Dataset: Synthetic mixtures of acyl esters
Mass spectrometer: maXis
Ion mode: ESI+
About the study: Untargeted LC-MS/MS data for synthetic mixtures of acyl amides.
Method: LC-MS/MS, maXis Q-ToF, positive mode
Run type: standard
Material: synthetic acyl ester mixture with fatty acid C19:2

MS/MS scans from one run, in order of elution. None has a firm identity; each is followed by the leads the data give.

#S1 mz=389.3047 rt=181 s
372.298 32
371.294 100
215.177 55 C16H23+
201.162 45 C15H21+
189.163 29 C14H21+
175.146 49 C13H19+
163.148 40
161.132 43 C12H17+
149.131 55
147.116 63 C11H15+
Composition C25H41O3+; not identified further. Class: Steroids and steroid derivatives.

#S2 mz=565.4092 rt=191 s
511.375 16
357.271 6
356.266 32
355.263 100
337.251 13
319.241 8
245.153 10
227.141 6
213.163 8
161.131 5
Losses from the precursor: 3 H2O to 511.375. Low-mass fragments fit 161.131 C12H17+. Formula: undetermined. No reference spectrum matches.

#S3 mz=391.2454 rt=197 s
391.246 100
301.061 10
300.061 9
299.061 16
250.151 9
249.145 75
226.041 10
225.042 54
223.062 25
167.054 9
Reads as siloxane background ion.
